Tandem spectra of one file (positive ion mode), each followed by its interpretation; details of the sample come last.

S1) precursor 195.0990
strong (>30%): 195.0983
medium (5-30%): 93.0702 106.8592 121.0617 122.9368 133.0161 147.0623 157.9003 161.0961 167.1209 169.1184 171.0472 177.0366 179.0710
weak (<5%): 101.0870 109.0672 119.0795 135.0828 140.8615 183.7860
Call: Ion formula C9H16NaO3+; adduct and structure open. This ion alone may not settle the call. Observed at 226 s.

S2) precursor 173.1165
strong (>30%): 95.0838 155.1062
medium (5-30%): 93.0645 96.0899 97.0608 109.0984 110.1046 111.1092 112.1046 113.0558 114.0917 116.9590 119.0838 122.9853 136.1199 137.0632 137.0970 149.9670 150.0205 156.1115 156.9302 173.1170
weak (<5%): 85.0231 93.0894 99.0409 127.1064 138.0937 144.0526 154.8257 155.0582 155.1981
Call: Ion formula probably C9H17O3+. This scan alone may not settle the call. Observed at 227 s.

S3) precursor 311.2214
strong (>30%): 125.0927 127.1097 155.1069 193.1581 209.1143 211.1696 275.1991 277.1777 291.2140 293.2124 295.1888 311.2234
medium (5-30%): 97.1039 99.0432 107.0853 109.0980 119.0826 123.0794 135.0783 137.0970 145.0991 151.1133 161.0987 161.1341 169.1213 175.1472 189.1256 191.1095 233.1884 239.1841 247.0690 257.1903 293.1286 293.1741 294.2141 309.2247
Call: C18H31O4+; most likely C18H30O4 as [M+H]+. No structure assigned. Observed at 230 s.

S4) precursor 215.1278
strong (>30%): 107.0821 109.0984 133.1001 151.1104 169.1214 197.1180 200.0721 215.1249
medium (5-30%): 91.0543 93.0687 99.0410 105.0688 109.0631 113.0558 113.0939 115.0770 123.1166 125.0974 127.0818 138.9711 152.1131 155.0112 162.0944 167.0234 170.1224 175.0823 176.0964 179.1010 179.1377 186.0677 189.1060 191.0546 192.0120 193.1043 205.0852 205.1136
Call: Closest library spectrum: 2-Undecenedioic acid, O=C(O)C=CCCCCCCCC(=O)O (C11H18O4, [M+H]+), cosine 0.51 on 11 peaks; too weak to name it. Tentative formulas, best first: C11H19O4+, score 0.84. The first would be C11H18O4 as [M+H]+. If C11H19O4+: fragment formulas: 169.1214 C10H17O2+, 151.1104 C10H15O+, 133.1001 C10H13+, 123.1166 C9H15+, 105.0688 C8H9+, 93.0687 C7H9+, 91.0543 C7H7+. Losses from the precursor: CH2O2 to 169.1214, CH2O2 + H2O to 151.1104. Observed at 231 s.

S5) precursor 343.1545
strong (>30%): 163.0739 [C10H11O2+]
medium (5-30%): 105.0325 [C7H5O+] 111.0812 121.0968 125.0952 [C8H13O+] 137.0975 155.1048 163.1100 164.0799 179.1065 [C11H15O2+] 181.0478 [C9H9O4+] 211.1689 291.1966 293.2102 311.2222 327.1834
weak (<5%): 82.0778 83.0459 91.0561 95.0948 105.0688 109.0638 [C7H9O+] 125.0596 159.8824 170.0841 213.1102 226.1654 241.1302 249.1826 266.8144 273.1474 [C17H21O3+] 298.0750 309.2085 325.1914 327.2160 341.2621
Call: Likely Di(propylene glycol) dibenzoate, CC(COCC(C)OC(=O)c1ccccc1)OC(=O)c1ccccc1 or a close isomer (C20H22O5, [M+H]+). (p = 0.74). Observed at 231 s.
Possible structures for C20H22O5 [M+H]+ (probability): Di(propylene glycol) dibenzoate, CC(COCC(C)OC(=O)c1ccccc1)OC(=O)c1ccccc1, p=43% | 3-(3-benzoyloxypropoxy)propyl benzoate, O=C(OCCCOCCCOC(=O)c1ccccc1)c1ccccc1, p=6% | 2-(2-benzoyloxypropoxy)propyl benzoate, CC(COC(=O)c1ccccc1)OCC(C)OC(=O)c1ccccc1, p=4% | none of these, p=47%

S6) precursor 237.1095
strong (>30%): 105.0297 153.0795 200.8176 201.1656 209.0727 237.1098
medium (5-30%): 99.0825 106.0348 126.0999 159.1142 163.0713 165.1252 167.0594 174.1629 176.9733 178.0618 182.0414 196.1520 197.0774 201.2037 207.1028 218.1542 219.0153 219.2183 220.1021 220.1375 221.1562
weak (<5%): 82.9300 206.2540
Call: Ion formula C11H18NaO4+; adduct and structure open. This ion alone may not settle the call. Much of the strong signal is not assigned to this ion. Observed at 232 s.

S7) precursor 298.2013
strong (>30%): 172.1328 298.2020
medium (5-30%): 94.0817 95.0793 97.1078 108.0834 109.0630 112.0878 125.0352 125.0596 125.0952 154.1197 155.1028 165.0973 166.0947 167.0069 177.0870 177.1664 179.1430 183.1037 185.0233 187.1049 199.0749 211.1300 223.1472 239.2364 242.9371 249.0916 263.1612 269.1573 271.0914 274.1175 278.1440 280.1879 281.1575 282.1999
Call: Ion formula probably C16H28NO4+. Much of the strong signal is not assigned to this ion. Observed at 232 s.

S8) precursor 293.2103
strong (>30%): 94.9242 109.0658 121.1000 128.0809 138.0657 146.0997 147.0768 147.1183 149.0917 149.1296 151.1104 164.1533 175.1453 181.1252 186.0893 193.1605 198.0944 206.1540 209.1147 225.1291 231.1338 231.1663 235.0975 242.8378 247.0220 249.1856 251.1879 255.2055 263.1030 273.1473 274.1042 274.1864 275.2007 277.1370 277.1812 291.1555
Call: Ion formula probably C18H29O3+. This scan alone may not settle the call. Much of the strong signal is not assigned to this ion. Observed at 233 s.

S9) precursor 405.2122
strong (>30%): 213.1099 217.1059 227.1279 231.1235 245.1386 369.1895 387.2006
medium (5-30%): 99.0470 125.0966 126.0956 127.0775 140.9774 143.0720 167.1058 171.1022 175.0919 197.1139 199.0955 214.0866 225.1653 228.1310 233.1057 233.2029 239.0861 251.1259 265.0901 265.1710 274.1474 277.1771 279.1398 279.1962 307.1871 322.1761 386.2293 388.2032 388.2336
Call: Ion formula C19H33O9+; adduct and structure open. This scan alone may not settle the call. Observed at 235 s.

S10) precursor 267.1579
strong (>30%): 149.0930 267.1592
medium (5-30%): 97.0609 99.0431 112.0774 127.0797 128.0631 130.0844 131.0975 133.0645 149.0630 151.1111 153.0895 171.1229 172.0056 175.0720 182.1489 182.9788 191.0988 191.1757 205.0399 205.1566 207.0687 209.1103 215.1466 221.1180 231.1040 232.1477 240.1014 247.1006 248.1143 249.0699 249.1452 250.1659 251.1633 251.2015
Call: Ion formula probably C15H23O4+. This scan alone may not settle the call. Much of the strong signal is not assigned to this ion. Observed at 236 s.

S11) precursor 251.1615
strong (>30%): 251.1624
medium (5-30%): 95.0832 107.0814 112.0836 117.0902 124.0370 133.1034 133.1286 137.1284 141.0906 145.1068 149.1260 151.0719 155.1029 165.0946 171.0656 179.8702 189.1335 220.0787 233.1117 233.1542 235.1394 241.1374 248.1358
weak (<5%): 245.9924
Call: Ion formula probably C13H24NaO3+. Observed at 237 s.

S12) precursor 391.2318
strong (>30%): 245.1390 373.2229 [C19H33O7+]
medium (5-30%): 93.0703 [C7H9+] 97.1022 111.0807 [C7H11O+] 125.0967 129.0895 [C7H13O2+] 157.0854 [C8H13O3+] 175.0993 189.1085 199.1464 [C15H19+] 203.1274 [C10H19O4+] 213.1123 [C11H17O4+] 217.1438 [C11H21O4+] 227.1256 [C12H19O4+] 228.1293 231.1225 [C11H19O5+] 232.1290 245.1855 249.1324 [C11H21O6+] 262.1184 277.2132 355.2132 374.2289
weak (<5%): 121.0968 140.0747 149.0555 151.0742 [C9H11O2+] 215.1231 221.1156 233.1176 234.0857 237.1227 324.7104 375.2632 389.1939
Call: Ion formula probably C19H35O8+. Observed at 240 s.

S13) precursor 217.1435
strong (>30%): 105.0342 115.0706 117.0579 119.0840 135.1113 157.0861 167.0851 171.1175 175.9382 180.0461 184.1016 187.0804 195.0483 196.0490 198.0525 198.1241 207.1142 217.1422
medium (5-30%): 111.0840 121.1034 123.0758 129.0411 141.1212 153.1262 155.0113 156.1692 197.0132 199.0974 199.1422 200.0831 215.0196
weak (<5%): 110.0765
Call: Ion formula probably C11H21O4+. This scan alone may not settle the call. Much of the strong signal is not assigned to this ion. Observed at 240 s.

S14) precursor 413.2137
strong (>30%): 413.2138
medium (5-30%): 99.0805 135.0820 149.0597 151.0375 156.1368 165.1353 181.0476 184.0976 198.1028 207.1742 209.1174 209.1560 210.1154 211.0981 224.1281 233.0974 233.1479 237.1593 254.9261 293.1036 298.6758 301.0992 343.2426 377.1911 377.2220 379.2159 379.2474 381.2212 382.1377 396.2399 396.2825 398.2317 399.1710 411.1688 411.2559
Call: Ion formula probably C19H34NaO8+. This ion alone may not settle the call. Observed at 241 s.

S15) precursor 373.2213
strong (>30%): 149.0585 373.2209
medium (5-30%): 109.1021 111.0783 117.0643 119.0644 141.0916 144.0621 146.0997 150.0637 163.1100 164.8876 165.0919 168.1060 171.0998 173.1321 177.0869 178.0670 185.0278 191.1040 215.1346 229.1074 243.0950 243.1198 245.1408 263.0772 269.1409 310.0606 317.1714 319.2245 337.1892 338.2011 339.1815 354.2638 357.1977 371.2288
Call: Ion formula probably C19H33O7+. This ion alone may not settle the call. Much of the strong signal is not assigned to this ion. Observed at 242 s.

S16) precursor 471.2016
strong (>30%): 309.1467
medium (5-30%): 89.0621 115.0385 [C5H7O3+] 116.0685 127.0750 [C7H11O2+] 137.0605 151.0843 151.1108 [C10H15O+] 155.0854 [C12H11+] 162.0639 167.1158 175.1029 178.1572 179.1023 184.0880 209.1168 [C12H17O3+] 229.0768 232.1110 233.0756 235.0765 [C7H16NaO7+] 236.2938 258.1755 261.1096 262.1126 265.0800 271.0979 300.8992 301.1075 [C17H17O5+] 310.1521 311.1539 437.2593 451.2206 452.2768 469.2402 469.2549 469.3790
Call: Ion formula probably C24H32NaO8+. This scan alone may not settle the call. (p = 0.84). Observed at 242 s.

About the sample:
Organism or sample type: Homo sapiens
MS platform: maXis
Preparation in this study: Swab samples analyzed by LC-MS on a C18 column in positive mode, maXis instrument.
Run details: method: C18 column, positive mode, maXis; material: skin swab, head
Title: Surferbiome London
